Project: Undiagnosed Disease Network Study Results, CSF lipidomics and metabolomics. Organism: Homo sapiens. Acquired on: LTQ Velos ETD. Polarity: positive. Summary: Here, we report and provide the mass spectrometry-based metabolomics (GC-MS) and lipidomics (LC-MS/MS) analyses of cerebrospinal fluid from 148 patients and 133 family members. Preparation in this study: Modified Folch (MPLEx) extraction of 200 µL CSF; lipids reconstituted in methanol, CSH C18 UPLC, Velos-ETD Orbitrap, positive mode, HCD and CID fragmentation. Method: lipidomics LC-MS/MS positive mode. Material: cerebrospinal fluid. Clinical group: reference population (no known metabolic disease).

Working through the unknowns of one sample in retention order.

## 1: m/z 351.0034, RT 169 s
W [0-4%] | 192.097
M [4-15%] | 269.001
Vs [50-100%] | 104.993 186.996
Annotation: Reads as salt cluster ion (C8H12O8Na5+). (p = 0.97)

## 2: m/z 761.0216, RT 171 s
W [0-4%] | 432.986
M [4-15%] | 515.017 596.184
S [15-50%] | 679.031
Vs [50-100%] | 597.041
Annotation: Reads as salt cluster ion (C18H27O18Na10+). A better scan would help confirm this. (p = 0.84)

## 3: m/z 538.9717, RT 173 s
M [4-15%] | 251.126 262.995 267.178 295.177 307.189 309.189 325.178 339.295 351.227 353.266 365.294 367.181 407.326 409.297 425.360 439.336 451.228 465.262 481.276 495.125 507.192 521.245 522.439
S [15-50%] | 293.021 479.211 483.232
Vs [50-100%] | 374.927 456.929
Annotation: Reads as inorganic or metal-containing ion. A better scan would help confirm this. (p = 0.78)

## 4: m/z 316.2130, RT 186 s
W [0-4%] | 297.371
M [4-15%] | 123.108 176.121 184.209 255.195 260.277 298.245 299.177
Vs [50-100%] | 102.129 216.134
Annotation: Composition C16H30NO5+; not identified further. A better scan would help confirm this.

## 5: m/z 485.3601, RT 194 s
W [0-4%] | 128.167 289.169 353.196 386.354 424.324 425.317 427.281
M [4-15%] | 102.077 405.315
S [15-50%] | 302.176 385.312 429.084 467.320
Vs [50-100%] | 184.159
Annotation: Composition C26H49N2O6+; not identified further. A better scan would help confirm this. Some main peaks are unassigned, so the spectrum may be mixed.

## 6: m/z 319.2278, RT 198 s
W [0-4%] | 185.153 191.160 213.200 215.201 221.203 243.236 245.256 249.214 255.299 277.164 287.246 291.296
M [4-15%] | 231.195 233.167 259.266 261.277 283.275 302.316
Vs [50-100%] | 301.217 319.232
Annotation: Mass differences fit H2O to 301.217. Ranked ion formulas (unconfirmed): C20H31O3+ (32% of fragment height). Top candidate: [M+H]+ of C20H30O3. If C20H31O3+: peaks explained: 301.217 C20H29O2+, 231.195 C13H27O3+. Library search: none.

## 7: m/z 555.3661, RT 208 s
W [0-4%] | 202.108 242.140 258.171 367.263
M [4-15%] | 123.117 [C9H15+] 140.144 [C9H18N+] 166.160 [C11H20N+] 341.245 [C18H33N2O4+] 416.230 [C20H34NO8+]
S [15-50%] | 216.124 [C10H18NO4+] 298.202 [C16H28NO4+] 423.323 [C24H43N2O4+]
Vs [50-100%] | 555.366 [precursor]
Annotation: C29H51N2O8+; most likely C29H50N2O8 as [M+H]+. No structure assigned. A better scan would help confirm this. (p = 0.83)

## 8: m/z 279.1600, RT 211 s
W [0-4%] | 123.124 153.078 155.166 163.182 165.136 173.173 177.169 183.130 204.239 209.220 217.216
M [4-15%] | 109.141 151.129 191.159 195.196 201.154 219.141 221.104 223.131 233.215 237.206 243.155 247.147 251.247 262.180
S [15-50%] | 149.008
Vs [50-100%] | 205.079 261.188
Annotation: Composition C16H23O4+; not identified further. A better scan would help confirm this. Some main peaks are unassigned, so the spectrum may be mixed.

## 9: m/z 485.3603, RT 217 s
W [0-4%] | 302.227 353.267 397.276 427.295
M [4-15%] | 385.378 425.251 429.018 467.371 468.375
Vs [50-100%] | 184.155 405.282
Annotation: Tentative composition C26H49N2O6+. A better scan would help confirm this. Some main peaks are unassigned, so the spectrum may be mixed.

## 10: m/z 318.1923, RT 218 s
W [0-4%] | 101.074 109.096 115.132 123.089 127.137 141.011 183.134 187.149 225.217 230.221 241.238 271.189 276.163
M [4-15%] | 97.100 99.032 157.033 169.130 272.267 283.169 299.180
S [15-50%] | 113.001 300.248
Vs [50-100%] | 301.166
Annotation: Tentative composition C15H28NO6+. A better scan would help confirm this.

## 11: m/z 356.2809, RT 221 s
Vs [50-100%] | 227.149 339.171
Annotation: Composition C20H38NO4+; not identified further. A better scan would help confirm this. Some main peaks are unassigned, so the spectrum may be mixed.

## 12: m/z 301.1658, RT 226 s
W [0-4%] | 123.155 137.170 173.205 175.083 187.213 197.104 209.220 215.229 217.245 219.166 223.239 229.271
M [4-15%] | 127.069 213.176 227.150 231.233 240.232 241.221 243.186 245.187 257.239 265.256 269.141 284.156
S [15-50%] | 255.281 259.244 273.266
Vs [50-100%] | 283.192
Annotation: Composition C15H25O6+; not identified further. Another ion of the same compound would help confirm this.

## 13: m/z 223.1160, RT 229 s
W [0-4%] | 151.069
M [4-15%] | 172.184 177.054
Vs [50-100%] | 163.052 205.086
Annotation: Composition C13H19OS+; not identified further. A better scan would help confirm this. Some main peaks are unassigned, so the spectrum may be mixed.

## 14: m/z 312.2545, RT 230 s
W [0-4%] | 90.918 101.140 121.928 186.971 216.000
M [4-15%] | 95.049 [C6H7O+]
S [15-50%] | 121.065 [C8H9O+] 165.092 [C10H13O2+]
Vs [50-100%] | 183.102 [C10H15O3+]
Annotation: Tentatively NP-40, CC(C)(C)CC(C)(C)c1ccc(OCCOCCO)cc1 or a related isomer (C18H30O3, [M+NH4]+). (p = 0.51).
Structure candidates for C18H30O3 [M+NH4]+, most likely first: NP-40, CC(C)(C)CC(C)(C)c1ccc(OCCOCCO)cc1: 44%; not listed: 56%

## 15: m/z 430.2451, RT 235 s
W [0-4%] | 115.039 298.202
M [4-15%] | 159.066 [C7H11O4+ from *CCOC(=O)CCC(=O)OC] 176.093 [C7H14NO4+] 242.140
S [15-50%] | 123.117 [C9H15+] 430.246 [precursor]
Vs [50-100%] | 216.124 [C10H18NO4+]
Annotation: Likely COC(=O)CCC(=O)OCCN1C(C)(C)CC(OC(=O)CCC(=O)OC)CC1(C)C (C21H35NO8, [M+H]+). Likely class: Carboxylic acids and derivatives. (p = 0.77).
Structure candidates for C21H35NO8 [M+H]+, most likely first: COC(=O)CCC(=O)OCCN1C(C)(C)CC(OC(=O)CCC(=O)OC)CC1(C)C: 77%; not listed: 23%

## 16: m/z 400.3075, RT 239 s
W [0-4%] | 134.999 147.081 239.102 336.856
M [4-15%] | 177.112 183.101 [C10H15O3+] 209.119 233.191 268.128 277.218
S [15-50%] | 121.065 [C8H9O+] 133.086 165.092 [C10H13O2+]
Vs [50-100%] | 271.155 [C14H23O5+]
Annotation: Tentatively Triton X-45(n=4), CC(C)(C)CC(C)(C)c1ccc(OCCOCCOCCOCCO)cc1 or a related isomer (C22H38O5, [M+NH4]+). (p = 0.52).
Structure candidates for C22H38O5 [M+NH4]+, most likely first: Triton X-45(n=4), CC(C)(C)CC(C)(C)c1ccc(OCCOCCOCCOCCO)cc1: 43%; CCCCCC(C)(C)c1ccc(OCCOCCOCCOCCO)cc1: 4%; not listed: 53%

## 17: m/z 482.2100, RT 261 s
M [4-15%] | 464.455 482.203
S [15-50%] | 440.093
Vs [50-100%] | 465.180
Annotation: Ranked ion formulas (unconfirmed): C29H28N3O4+ (51% of fragment height); C25H32F3NO3P+ (57% of fragment height). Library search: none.

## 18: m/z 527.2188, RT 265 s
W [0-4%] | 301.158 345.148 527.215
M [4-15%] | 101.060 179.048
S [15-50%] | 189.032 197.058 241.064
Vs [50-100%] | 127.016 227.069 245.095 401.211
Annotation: C22H41O10P2+; most likely C22H40O10P2 as [M+H]+. No structure assigned.

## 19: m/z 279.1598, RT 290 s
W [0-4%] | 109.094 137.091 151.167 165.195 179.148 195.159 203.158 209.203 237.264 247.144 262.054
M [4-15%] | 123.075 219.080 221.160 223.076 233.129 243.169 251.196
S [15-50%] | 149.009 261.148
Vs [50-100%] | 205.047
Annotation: Tentative composition C16H23O4+. Some main peaks are unassigned, so the spectrum may be mixed.
